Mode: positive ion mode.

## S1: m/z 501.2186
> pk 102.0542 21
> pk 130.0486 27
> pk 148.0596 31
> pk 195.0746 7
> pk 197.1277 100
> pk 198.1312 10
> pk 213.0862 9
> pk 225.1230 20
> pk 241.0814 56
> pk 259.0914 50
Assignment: Likely formula C21H32N4O10 ([M+H]+, ion C21H33N4O10+). Confidence 0.89. Retention time: 323 s.
Annotated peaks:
- 102.0542: C4H8NO2+
- 130.0486: C5H8NO3+
- 148.0596: C5H10NO4+
- 195.0746: C9H11N2O3+
- 197.1277: C10H17N2O2+
- 213.0862: C9H13N2O4+
- 225.1230: C11H17N2O3+
- 241.0814: C10H13N2O5+
- 259.0914: C10H15N2O6+
Structure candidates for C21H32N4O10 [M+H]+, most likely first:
- CC(C)CC(NC(=O)C1CCC(=O)N1)C(=O)NC(CCC(=O)O)C(=O)NC(CCC(=O)O)C(=O)O (in silico) (0.08)
- CCC(C)C(NC(=O)C1CCC(=O)N1)C(=O)NC(CCC(=O)O)C(=O)NC(CCC(=O)O)C(=O)O (in silico) (0.07)
- other (0.85)

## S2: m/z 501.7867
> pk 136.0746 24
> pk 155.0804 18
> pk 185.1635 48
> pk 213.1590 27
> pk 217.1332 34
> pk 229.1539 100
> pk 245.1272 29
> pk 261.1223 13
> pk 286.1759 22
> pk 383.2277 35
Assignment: No annotation. Retention time: 312 s.

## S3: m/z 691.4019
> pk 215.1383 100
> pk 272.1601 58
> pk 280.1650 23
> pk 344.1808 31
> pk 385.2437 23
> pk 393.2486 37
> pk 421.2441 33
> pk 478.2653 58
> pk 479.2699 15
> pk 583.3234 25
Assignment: No confident match or formula. Retention time: 327 s.

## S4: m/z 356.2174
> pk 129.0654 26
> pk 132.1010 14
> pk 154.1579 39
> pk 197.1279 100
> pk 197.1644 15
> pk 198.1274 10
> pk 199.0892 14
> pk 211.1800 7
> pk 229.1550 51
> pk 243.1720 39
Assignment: Likely formula C17H29N3O5 ([M+H]+, ion C17H30N3O5+). Confidence 0.82. Retention time: 334 s.
Annotated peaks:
- 129.0654: C5H9N2O2+
- 132.1010: C6H14NO2+
- 154.1579: C10H20N+
- 197.1279: C10H17N2O2+
- 197.1644: C11H21N2O+
- 198.1274: C14H16N+
- 211.1800: C12H23N2O+
- 243.1720: C15H21N3+•

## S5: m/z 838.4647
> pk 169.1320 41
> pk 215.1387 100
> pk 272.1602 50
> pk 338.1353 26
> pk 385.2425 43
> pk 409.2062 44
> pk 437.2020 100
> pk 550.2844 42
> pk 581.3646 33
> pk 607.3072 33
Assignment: Best ion formula, uncertain: C38H64N9O12+. Another ion of the same compound would help confirm this. Confidence 0.60. Retention time: 330 s.
Annotated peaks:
- 169.1320: C9H17N2O+
- 215.1387: C10H19N2O3+

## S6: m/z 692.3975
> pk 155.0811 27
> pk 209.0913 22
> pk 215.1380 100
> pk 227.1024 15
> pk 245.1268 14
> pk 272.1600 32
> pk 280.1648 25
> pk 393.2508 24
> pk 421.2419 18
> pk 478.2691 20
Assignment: Small ions: 155.0811 C7H11N2O2+. Retention time: 329 s.

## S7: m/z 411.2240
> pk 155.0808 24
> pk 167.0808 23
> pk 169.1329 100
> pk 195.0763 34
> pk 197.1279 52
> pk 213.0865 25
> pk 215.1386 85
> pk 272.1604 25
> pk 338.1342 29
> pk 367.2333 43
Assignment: Neutral losses: CO2 to 367.2333. Small ions: 169.1329 C9H17N2O+, 167.0808 C8H11N2O2+, 155.0808 C7H11N2O2+. Retention time: 328 s.

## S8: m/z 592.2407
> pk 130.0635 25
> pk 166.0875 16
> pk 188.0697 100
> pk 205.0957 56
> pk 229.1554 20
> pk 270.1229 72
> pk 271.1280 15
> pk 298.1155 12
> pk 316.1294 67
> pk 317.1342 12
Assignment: Best ion formula, uncertain: C30H34N5O8+. Confidence 0.57. Retention time: 338 s.
Annotated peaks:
- 188.0697: C11H10NO2+
- 205.0957: C11H13N2O2+
- 229.1554: C14H19N3+•
- 270.1229: C15H16N3O2+
- 298.1155: C13H18N2O6+•
Structure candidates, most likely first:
- O=C(O)CCC(NC(=O)C(Cc1c[nH]c2ccccc12)NC(=O)C1CCC(=O)N1)C(=O)NC(Cc1ccccc1)C(=O)O as [M+H]+ (in silico) (0.06)
- NC(CCC(=O)O)C(=O)NC(Cc1c[nH]c2ccccc12)C(=O)NC(CCC(=O)O)C(=O)NC(Cc1ccccc1)C(=O)O as [M+H-H2O]+ (in silico) (0.04)
- other (0.90)

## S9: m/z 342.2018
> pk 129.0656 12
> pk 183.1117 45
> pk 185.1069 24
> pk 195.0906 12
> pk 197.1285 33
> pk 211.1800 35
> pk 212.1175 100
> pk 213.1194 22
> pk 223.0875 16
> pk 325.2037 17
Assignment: Likely formula C16H27N3O5 ([M+H]+, ion C16H28N3O5+). Confidence 0.82. Retention time: 314 s.
Annotated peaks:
- 129.0656: C5H9N2O2+
- 183.1117: C9H15N2O2+
- 185.1069: C12H13N2+
- 195.0906: C13H11N2+
- 197.1285: C10H17N2O2+
- 211.1800: C12H23N2O+
- 212.1175: C13H14N3+

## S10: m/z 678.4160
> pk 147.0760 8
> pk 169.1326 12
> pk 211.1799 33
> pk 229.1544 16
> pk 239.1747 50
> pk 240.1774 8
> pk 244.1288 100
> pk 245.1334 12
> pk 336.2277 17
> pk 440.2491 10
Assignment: Best ion formula, uncertain: C33H56N7O8+. Confidence 0.56. Retention time: 317 s.
Annotated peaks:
- 147.0760: C5H11N2O3+
- 169.1326: C9H17N2O+
- 211.1799: C12H23N2O+
- 229.1544: C11H21N2O3+
- 239.1747: C13H23N2O2+
- 336.2277: C18H30N3O3+
- 440.2491: C20H34N5O6+

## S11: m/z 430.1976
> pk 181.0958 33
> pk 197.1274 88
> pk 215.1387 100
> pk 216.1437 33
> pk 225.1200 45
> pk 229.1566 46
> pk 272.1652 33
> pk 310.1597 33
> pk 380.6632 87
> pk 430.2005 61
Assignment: Not annotated. Retention time: 330 s.

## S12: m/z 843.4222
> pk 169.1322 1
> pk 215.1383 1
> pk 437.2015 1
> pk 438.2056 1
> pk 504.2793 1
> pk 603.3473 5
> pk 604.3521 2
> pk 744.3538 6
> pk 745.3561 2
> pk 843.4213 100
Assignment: Likely formula C38H60N8O12 ([M+Na]+, ion C38H60N8NaO12+). Another ion of the same compound would help confirm this. Confidence 0.87. Retention time: 327 s.
Annotated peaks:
- 169.1322: C9H17N2O+
- 215.1383: C10H19N2O3+
- 843.4213: C38H60N8NaO12+ (precursor)

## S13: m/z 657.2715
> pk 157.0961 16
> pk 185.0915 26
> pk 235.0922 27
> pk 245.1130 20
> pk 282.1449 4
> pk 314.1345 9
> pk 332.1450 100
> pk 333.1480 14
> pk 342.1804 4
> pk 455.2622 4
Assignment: Likely formula C27H40N6O13 ([M+H]+, ion C27H41N6O13+). Confidence 0.77. Retention time: 320 s.
Annotated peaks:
- 157.0961: C7H13N2O2+
- 185.0915: C8H13N2O3+
- 342.1804: C19H24N3O3+

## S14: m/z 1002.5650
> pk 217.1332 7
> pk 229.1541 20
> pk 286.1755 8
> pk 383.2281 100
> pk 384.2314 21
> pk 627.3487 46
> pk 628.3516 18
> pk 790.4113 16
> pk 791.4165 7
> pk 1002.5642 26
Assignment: Likely formula C52H75N9O11 ([M+H]+, ion C52H76N9O11+). Confidence 0.88. Retention time: 313 s.
Annotated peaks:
- 217.1332: C13H17N2O+
- 229.1541: C11H21N2O3+
- 1002.5642: C52H76N9O11+ (precursor)

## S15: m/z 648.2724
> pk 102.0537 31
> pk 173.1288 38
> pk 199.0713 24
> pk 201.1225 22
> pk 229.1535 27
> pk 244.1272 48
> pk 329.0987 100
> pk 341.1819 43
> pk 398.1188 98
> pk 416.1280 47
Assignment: Small ions: 102.0537 C4H8NO2+. Formula candidates: C35H42N3O7S+ 0.12. Retention time: 322 s.

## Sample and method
Sample origin: Cutibacterium acnes
Mass spectrometer: maXis
Extract: methanol-water (4:1)
Medium: BHI broth, anaerobic
Strain: KPA171202
Material: culture supernatant
Time: day 11
Treatment: monoculture
Dataset: C.acnes and S.aureus BHI coculture
